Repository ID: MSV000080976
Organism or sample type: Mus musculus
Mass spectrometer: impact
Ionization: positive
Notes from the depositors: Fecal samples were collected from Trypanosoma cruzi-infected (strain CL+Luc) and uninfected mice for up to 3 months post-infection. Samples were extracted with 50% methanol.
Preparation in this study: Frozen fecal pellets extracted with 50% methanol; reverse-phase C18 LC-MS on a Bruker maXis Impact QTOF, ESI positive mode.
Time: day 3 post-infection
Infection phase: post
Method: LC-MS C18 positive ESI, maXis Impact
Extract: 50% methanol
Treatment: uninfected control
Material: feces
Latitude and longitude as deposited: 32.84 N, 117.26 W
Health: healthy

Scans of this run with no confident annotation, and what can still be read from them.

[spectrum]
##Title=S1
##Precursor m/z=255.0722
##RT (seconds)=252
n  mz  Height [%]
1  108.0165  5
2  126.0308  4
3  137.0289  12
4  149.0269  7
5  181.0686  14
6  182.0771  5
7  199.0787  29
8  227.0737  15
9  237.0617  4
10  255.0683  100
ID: Mass differences fit H2O to 237.0617, C5H7NO3 to 126.0308.

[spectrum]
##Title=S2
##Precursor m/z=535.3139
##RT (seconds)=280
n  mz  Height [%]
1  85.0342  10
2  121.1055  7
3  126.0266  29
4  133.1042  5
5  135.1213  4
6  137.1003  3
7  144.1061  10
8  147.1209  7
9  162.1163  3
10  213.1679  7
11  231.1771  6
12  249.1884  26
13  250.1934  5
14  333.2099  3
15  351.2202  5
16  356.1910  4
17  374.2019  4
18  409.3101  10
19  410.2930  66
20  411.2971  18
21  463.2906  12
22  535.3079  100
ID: Likely formula C25H46N2O8S ([M+H]+, ion C25H47N2O8S+). (p = 0.80).
Ranked candidates for C25H46N2O8S [M+H]+: C[N+](C)(C)CC(CC(=O)[O-])OC(=O)CCCCCCCC=CCCCCCC(=O)NCCS(=O)(=O)O (in silico), p=0.22 | something else, p=0.78
Peak assignments: m/z 133.1042 C7H17S+ | m/z 147.1209 C8H19S+ | m/z 213.1679 C13H25S+ | m/z 333.2099 C17H33O4S+ | m/z 356.1910 C18H30NO4S+ | m/z 374.2019 C18H32NO5S+ | m/z 463.2906 C22H43N2O6S+ | m/z 535.3079 precursor

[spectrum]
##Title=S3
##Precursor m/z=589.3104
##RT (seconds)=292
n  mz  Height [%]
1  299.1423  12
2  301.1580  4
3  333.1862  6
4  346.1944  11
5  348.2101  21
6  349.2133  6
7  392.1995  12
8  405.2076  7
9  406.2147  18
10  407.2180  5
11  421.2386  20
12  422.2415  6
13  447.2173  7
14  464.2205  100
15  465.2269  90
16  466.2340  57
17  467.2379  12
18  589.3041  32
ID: Likely formula C33H40N4O6 ([M+H]+, ion C33H41N4O6+). Class: Tetrapyrroles and derivatives. (p = 0.87).
Ranked candidates for C33H40N4O6 [M+H]+: CC=C1C(=CC2=NC(=Cc3[nH]c(CC4NC(=O)C(CC)=C4C)c(C)c3CCC(=O)O)C(CCC(=O)O)=C2C)NC(=O)C1C (in silico), p=0.13 | something else, p=0.87
Peak assignments: m/z 333.1862 C23H25O2+ | m/z 346.1944 C22H24N3O+ | m/z 348.2101 C22H26N3O+ | m/z 392.1995 C23H26N3O3+ | m/z 406.2147 C24H28N3O3+ | m/z 447.2173 C28H31O5+ | m/z 465.2269 C28H33O6+ | m/z 466.2340 C26H32N3O5+ | m/z 589.3041 precursor

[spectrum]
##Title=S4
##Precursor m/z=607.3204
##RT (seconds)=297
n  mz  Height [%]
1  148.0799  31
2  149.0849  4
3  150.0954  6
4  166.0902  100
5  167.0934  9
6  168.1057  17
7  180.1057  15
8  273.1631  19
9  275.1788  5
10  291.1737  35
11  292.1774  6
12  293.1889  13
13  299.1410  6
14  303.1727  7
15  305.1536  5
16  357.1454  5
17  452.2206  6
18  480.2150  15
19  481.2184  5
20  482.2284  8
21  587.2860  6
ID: Tentative composition C33H43N4O7+. Some main peaks are unassigned, so the spectrum may be mixed.

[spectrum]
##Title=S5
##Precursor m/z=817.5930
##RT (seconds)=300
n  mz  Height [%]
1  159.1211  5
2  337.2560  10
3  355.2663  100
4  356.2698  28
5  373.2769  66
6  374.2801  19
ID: Tentative composition C48H81O10+. A better scan would help confirm this. (p = 0.87).
Ranked candidates for C24H40O5 [2M+H]+: cholic acid, CC(CCC(=O)O)C1CCC2C3C(O)CC4CC(O)CCC4(C)C3CC(O)C12C, p=0.30 | something else, p=0.70
Peak assignments: m/z 337.2560 C24H33O+ | m/z 355.2663 C24H35O2+ | m/z 373.2769 C24H37O3+

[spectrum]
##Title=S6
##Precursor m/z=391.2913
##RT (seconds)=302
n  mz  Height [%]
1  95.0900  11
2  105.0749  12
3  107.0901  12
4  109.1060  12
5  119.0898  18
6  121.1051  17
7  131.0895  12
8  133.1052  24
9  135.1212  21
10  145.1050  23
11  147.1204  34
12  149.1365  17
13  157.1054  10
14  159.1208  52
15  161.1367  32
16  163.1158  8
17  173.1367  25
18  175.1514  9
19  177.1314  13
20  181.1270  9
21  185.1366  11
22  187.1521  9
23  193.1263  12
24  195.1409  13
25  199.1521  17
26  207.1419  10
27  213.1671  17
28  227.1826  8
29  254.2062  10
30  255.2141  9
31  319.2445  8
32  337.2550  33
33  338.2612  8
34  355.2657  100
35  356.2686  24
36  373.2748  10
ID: Ranked ion formulas (unconfirmed): C21H43O4S+, score 0.09.

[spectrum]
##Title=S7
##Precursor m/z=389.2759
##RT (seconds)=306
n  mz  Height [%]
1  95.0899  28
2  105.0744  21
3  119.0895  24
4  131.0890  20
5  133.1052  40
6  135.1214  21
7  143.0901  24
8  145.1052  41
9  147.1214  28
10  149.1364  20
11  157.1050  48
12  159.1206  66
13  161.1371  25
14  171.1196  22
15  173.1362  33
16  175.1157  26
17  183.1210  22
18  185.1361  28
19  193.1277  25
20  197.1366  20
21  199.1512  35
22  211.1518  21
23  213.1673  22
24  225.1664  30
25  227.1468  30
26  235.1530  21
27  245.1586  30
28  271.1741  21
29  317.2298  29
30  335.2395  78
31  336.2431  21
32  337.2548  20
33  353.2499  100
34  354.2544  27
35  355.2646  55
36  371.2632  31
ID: Ranked ion formulas (unconfirmed): C21H41O4S+, score 0.10.

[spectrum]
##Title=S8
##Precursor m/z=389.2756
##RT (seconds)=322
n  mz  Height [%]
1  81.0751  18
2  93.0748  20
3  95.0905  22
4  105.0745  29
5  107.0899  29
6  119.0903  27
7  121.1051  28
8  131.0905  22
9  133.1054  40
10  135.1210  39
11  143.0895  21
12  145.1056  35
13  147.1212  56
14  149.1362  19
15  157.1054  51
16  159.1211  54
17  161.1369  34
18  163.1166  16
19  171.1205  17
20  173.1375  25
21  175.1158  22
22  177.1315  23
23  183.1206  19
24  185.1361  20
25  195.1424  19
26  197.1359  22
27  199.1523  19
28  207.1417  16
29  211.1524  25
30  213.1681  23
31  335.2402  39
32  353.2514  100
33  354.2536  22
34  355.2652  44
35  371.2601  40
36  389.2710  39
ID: Ranked ion formulas (unconfirmed): C21H41O4S+, score 0.10.
